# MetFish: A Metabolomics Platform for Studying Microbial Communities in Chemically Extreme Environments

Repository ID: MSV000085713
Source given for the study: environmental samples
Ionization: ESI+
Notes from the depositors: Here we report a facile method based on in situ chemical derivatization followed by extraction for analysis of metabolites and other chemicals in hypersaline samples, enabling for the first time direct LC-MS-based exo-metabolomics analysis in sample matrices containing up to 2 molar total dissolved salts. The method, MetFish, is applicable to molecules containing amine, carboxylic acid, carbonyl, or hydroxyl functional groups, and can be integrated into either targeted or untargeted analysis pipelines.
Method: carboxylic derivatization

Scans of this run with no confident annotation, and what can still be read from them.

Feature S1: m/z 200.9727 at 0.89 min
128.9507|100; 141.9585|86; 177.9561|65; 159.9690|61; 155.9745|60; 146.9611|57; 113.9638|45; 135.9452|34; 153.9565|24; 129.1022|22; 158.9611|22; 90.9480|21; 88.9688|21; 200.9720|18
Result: Probably not a sample metabolite as such: iron adduct ion, FeC5H7NO4+. (p = 0.95)

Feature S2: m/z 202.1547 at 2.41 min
131.1178|100 [C6H15N2O+ (C3H5NO lost)]; 86.0605|61 [C4H8NO+]; 129.1022|32 [C6H13N2O+ (C3H7NO lost)]; 202.1548|16 [C9H20N3O2+ precursor]; 103.1233|14 [C5H15N2+ (C4H5NO2 lost)]; 157.0970|13 [C7H13N2O2+ (C2H7N lost)]; 86.0969|5 [C5H12N+]; 132.1215|3
Result: Likely formula C9H19N3O2 ([M+H]+, ion C9H20N3O2+). (p = 0.75).
Chance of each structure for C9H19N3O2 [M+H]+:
- N-[3-(dimethylamino)propyl]-N-(ethylcarbamoyl)formamide, CCNC(=O)N(C=O)CCCN(C)C, p=25%
- none of these, p=75%

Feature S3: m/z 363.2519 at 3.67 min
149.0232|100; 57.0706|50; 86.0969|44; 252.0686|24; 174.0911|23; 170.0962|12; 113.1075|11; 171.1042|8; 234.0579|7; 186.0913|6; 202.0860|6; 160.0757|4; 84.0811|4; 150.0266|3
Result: Low-mass fragments fit 170.0962 C12H12N+, 113.1075 C6H13N2+, 86.0969 C5H12N+, 57.0706 C4H9+. No confident formula. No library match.

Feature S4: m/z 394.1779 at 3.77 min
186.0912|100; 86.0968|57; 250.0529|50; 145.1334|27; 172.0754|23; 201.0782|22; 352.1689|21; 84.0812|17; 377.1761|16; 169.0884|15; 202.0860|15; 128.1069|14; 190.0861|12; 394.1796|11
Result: Precursor loses C2H2O to 352.1689. Low-mass fragments fit 86.0968 C5H12N+, 84.0812 C5H10N+. Possible markers: 84.0812 (lysine or pipecolate immonium). Tentative formulas, best first: C19H28N3O4S+ 0.17. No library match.

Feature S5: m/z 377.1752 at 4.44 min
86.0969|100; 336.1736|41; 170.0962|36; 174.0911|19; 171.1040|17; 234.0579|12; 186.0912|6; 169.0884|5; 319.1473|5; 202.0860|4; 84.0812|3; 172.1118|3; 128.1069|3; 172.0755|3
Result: Low-mass fragments fit 170.0962 C12H12N+, 86.0969 C5H12N+. No confident formula. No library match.

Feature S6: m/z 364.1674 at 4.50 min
86.0969|100 [C5H12N+]; 170.0963|71 [C12H12N+]; 252.0685|55 [C12H14NO3S+]; 174.0912|41 [C11H12NO+]; 113.1075|28 [C6H13N2+]; 364.1687|22 [C18H26N3O3S+ precursor]; 234.0580|19 [C12H12NO2S+]; 171.1040|14 [C12H13N+•]; 202.0861|10 [C12H12NO2+]; 336.1738|7 [C17H26N3O2S+ (CO lost)]; 186.0913|6 [C12H12NO+]; 149.0233|6 [C8H5O3+]; 146.0963|5 [C10H12N+]; 57.0706|4
Result: Tentatively CN(C)c1cccc2c(S(=O)(=O)NCCCCCC(N)=O)cccc12 or a related isomer (C18H25N3O3S, [M+H]+). Class: Naphthalenes. (p = 0.51)

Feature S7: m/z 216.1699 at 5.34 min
100.0760|100 [C5H10NO+]; 129.1022|75 [C6H13N2O+ (C4H9NO lost)]; 145.1335|73 [C7H17N2O+ (C3H5NO lost)]; 171.1125|8 [C8H15N2O2+ (C2H7N lost)]; 216.1698|7 [C10H22N3O2+ precursor]; 74.0606|4; 146.1368|3; 130.1057|3; 101.0795|2
Result: Best ion formula, uncertain: C10H22N3O2+. (p = 0.54)

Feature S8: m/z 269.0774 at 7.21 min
120.0557|100 [C6H6N3+]; 151.0375|89; 201.0418|88 [C9H5N4O2+ (C3H4N2 lost)]; 82.0054|59 [C4H2O2+•]; 169.0520|56 [C9H5N4+]; 195.0550|47; 168.0680|36; 78.0343|30 [C5H4N+]; 91.0421|30 [C6H5N+•]; 141.0573|25; 119.0479|19 [C6H5N3+•]; 213.0770|18 [C11H9N4O+ (CN2O lost)]; 167.0597|18; 166.0649|17
Result: Best ion formula, uncertain: C12H9N6O2+. (p = 0.57).
Chance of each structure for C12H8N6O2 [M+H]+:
- 5-(benzotriazol-1-yloxy)-2H-benzotriazol-4-ol, Oc1c(On2nnc3ccccc32)ccc2n[nH]nc12, p=20%
- O=[N+]([O-])c1ccccc1N=Nn1nnc2ccccc21 (in silico), p=7%
- none of these, p=73%

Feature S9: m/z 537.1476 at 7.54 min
120.0557|100 [C6H6N3+]; 82.0054|25 [C4H2O2+•]; 136.0504|17 [C6H6N3O+]; 78.0342|12 [C5H4N+]; 106.0290|6 [C6H4NO+]; 51.0237|3; 121.0590|3; 122.0238|3; 91.0420|3
Result: Best ion formula, uncertain: C24H17N12O4+. (p = 0.78).
Chance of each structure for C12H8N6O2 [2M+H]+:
- O=[N+]([O-])c1ccccc1N=Nn1nnc2ccccc21 (in silico), p=13%
- 5-(benzotriazol-1-yloxy)-2H-benzotriazol-4-ol, Oc1c(On2nnc3ccccc32)ccc2n[nH]nc12, p=12%
- none of these, p=75%

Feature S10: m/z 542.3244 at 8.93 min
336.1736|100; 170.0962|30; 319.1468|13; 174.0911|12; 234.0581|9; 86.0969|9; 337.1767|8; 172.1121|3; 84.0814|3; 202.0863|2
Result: Low-mass fragments fit 170.0962 C12H12N+, 86.0969 C5H12N+. Tentative formulas, best first: C27H48N3O6S+ 0.10. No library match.

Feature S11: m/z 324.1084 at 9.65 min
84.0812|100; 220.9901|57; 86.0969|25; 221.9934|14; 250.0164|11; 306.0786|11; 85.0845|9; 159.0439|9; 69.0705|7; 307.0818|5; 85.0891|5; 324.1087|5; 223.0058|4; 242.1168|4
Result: Best ion formula, uncertain: C15H19N2O4S+. What was isolated is the M+1 isotope of that ion. (p = 0.64)

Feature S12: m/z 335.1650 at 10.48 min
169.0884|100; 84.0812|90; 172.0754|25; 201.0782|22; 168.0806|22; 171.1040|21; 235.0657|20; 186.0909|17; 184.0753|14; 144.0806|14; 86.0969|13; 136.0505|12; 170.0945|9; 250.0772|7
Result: Low-mass fragments fit 144.0806 C10H10N+, 86.0969 C5H12N+, 84.0812 C5H10N+. Possible markers: 84.0812 (lysine or pipecolate immonium). No confident formula. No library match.

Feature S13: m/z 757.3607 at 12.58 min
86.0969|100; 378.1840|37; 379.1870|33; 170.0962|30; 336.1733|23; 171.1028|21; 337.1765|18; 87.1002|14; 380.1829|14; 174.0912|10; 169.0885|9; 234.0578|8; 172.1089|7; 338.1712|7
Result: Low-mass fragments fit 170.0962 C12H12N+, 86.0969 C5H12N+. No confident formula. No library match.

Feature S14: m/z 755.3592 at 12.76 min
378.1837|100; 169.0884|55 [C12H11N+•]; 336.1733|29; 171.1042|26 [C12H13N+•]; 377.1759|21; 170.0955|21; 172.0753|20 [C11H10NO+]; 186.0912|18 [C12H12NO+]; 201.0780|14; 168.0808|11; 379.1862|9; 144.0806|8 [C10H10N+]; 234.0575|5; 172.1078|5
Result: Best ion formula, uncertain: C38H55N6O6S2+. (p = 0.56)

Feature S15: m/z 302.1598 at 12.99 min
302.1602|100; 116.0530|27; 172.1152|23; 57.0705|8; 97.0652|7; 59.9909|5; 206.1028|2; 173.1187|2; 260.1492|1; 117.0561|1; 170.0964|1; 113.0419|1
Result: Low-mass fragments fit 97.0652 C6H9O+, 57.0705 C4H9+. Tentative formulas, best first: C15H28NOS2+ 0.30. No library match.

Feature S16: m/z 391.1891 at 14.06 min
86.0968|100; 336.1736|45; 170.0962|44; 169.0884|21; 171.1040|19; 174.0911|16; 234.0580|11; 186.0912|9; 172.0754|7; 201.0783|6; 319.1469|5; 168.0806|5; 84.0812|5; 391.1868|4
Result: Low-mass fragments fit 170.0962 C12H12N+, 86.0968 C5H12N+. Tentative formulas, best first: C17H31N2O6S+ 0.14. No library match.

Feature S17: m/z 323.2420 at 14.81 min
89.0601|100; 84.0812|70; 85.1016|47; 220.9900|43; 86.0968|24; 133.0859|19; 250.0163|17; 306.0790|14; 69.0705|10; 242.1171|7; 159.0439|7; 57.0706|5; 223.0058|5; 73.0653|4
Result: Low-mass fragments fit 89.0601 C4H9O2+, 86.0968 C5H12N+, 85.1016 C6H13+, 84.0812 C5H10N+, 69.0705 C5H9+, 57.0706 C4H9+. Possible markers: 89.0601 (polyethylene glycol unit), 86.0968 (leucine or isoleucine immonium), 84.0812 (lysine or pipecolate immonium). No confident formula. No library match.

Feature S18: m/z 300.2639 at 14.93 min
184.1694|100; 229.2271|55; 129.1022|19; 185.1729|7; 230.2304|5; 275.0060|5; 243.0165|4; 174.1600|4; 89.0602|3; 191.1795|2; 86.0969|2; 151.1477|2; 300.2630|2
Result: Tentative formulas, best first: C16H34N3O2+ 0.29. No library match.

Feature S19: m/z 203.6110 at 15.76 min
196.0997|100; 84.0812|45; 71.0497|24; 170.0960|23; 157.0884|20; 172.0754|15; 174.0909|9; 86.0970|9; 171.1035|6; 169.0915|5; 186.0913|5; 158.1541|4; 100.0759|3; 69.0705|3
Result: No confident formula. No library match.

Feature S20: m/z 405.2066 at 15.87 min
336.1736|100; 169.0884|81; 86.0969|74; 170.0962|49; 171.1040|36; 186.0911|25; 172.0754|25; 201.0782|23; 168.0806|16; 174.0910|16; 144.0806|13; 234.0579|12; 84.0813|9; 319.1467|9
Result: Low-mass fragments fit 170.0962 C12H12N+, 144.0806 C10H10N+, 86.0969 C5H12N+, 84.0813 C5H10N+. No confident formula. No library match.

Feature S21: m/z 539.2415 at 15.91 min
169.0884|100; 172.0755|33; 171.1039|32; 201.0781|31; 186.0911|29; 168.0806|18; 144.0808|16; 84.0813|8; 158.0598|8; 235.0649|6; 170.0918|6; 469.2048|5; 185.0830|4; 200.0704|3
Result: Low-mass fragments fit 144.0808 C10H10N+, 84.0813 C5H10N+. No confident formula. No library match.

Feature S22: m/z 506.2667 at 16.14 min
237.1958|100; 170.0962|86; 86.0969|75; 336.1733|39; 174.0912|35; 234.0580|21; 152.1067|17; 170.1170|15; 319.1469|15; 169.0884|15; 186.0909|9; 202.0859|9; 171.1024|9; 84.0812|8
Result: Low-mass fragments fit 170.0962 C12H12N+, 86.0969 C5H12N+, 84.0812 C5H10N+. No confident formula. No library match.

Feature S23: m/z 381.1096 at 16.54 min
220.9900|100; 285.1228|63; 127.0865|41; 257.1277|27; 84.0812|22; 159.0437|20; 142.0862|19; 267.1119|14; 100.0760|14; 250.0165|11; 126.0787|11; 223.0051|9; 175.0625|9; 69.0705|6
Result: Low-mass fragments fit 100.0760 C5H10NO+, 84.0812 C5H10N+, 69.0705 C5H9+. Possible markers: 84.0812 (lysine or pipecolate immonium). No confident formula. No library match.

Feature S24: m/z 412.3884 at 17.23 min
296.2942|100; 341.3521|44 [C21H45N2O+ (C3H5NO lost)]; 129.1022|38 [C6H13N2O+]; 89.0601|30; 133.0859|11; 71.0861|11 [C5H11+]; 297.2975|8; 57.0705|7 [C4H9+]; 284.2574|4; 174.1598|4; 342.3553|4; 86.0970|4; 172.1151|2; 103.1231|2
Result: Best ion formula, uncertain: C24H50N3O2+. (p = 0.88)

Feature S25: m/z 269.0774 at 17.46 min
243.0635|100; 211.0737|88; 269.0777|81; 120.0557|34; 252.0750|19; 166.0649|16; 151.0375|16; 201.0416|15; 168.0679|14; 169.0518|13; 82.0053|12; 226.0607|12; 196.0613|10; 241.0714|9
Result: Probably not a sample metabolite as such: calcium adduct ion, CaC8H18N2O4Na+. (p = 0.61)

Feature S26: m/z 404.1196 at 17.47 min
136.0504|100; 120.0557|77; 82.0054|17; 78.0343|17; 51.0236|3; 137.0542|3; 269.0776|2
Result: Low-mass fragments fit 120.0557 C6H6N3+, 78.0343 C5H4N+. Tentative formulas, best first: C17H18N5O7+ 0.35. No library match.

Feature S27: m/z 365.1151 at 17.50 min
220.9900|100; 323.1055|82 [C15H19N2O4S+ (C2H2O lost)]; 86.0969|76 [C5H12N+]; 84.0812|66 [C5H10N+]; 128.1069|43 [C7H14NO+]; 250.0163|21; 306.0789|21 [C15H16NO4S+ (C2H5NO lost)]; 260.1273|19; 72.0450|15 [C3H6NO+]; 147.0750|13; 242.1171|13; 126.0913|12 [C7H12NO+]; 183.1853|9; 118.0484|8
Result: Best ion formula, uncertain: C17H21N2O5S+. (p = 0.63)

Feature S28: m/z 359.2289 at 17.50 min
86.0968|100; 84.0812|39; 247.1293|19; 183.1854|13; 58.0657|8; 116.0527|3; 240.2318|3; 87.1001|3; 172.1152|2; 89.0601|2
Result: Low-mass fragments fit 86.0968 C5H12N+, 84.0812 C5H10N+, 58.0657 C3H8N+. Possible markers: 86.0968 (leucine or isoleucine immonium), 84.0812 (lysine or pipecolate immonium). No confident formula. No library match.

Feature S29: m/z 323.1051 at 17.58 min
220.9900|100; 84.0812|93 [C5H10N+]; 86.0969|32 [C5H12N+]; 323.1058|22 [C15H19N2O4S+ precursor]; 306.0786|16; 250.0165|15 [C11H8NO4S+ (C4H11N lost)]; 159.0442|8 [C10H7O2+]; 69.0704|7 [C5H9+]; 223.0051|6; 221.9932|6; 242.1169|5; 85.0889|4; 99.0445|4 [C5H7O2+]; 136.0503|4
Result: Likely formula C15H18N2O4S ([M+H]+, ion C15H19N2O4S+). (p = 0.71)
